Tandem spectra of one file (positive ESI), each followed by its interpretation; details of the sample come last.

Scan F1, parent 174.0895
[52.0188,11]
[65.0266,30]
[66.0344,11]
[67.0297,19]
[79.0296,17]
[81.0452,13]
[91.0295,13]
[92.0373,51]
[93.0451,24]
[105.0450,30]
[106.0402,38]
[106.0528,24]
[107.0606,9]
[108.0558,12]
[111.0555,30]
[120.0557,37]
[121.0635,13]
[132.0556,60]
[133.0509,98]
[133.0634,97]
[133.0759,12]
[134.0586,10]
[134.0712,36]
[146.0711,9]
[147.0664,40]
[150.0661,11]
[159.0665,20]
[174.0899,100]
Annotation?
Fragments with one fitting formula: 134.0712 C7H8N3+, 133.0509 C6H5N4+, 132.0556 C7H6N3+, 120.0557 C6H6N3+, 106.0402 C5H4N3+. No formula scored well. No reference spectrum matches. Eluted at 19.6 min.

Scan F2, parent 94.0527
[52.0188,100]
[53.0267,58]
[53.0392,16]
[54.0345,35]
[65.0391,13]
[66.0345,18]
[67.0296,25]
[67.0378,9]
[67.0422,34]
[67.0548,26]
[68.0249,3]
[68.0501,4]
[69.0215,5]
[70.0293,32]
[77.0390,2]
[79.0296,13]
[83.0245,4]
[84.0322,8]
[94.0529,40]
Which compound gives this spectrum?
Losses from the precursor: HCN to 67.0422. Fragments with one fitting formula: 67.0296 C3H3N2+, 66.0345 C4H4N+, 54.0345 C3H4N+, 53.0392 C4H5+, 52.0188 C3H2N+. No formula scored well. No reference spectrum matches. Eluted at 19.6 min.

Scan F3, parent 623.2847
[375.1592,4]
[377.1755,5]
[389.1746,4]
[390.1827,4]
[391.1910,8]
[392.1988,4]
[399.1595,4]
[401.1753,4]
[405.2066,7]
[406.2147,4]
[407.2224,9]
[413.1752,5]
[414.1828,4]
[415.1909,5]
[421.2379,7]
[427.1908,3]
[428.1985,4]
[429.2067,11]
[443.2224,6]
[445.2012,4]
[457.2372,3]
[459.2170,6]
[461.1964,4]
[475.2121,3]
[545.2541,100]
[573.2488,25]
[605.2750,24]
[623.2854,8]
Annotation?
Best ion formula, uncertain: C36H39N4O6+. Estimated probability 0.58. Eluted at 19.6 min.
Structure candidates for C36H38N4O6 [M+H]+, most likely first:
CCC1=C(C)C(=O)NC1=Cc1[nH]c(C#CC#Cc2[nH]c(C=C3NC(=O)C(C)=C3CC)c(C)c2CCC(=O)O)c(CCC(=O)O)c1C 0.10
C=CC1=C(C)c2cc3nc(c(CC(=O)OC)c4[nH]c(cc5[nH]c(cc1n2)c(C)c5CC)c(C)c4C(=O)O)C(C=CC(=O)OC)C3C 0.09
C=Cc1c(C)c2cc3nc(c(CC(=O)OC)c4nc(cc5[nH]c(cc1[nH]2)c(C)c5CC)C(C)=C4C(=O)OC)C(CCC(=O)O)=C3C 0.05
not listed 0.76

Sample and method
Organism or sample type: Arabidopsis thaliana
MS platform: Q Exactive
Extract: methanol-water (1:1)
Material: leaves
Method: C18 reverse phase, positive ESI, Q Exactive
Genotype: sulfotransferase 2a mutant
Setting: far-red enriched light
Time: 6 h after wounding
Treatment: wounding
Data set: Athaliana WT mutant 0-6h positive mode
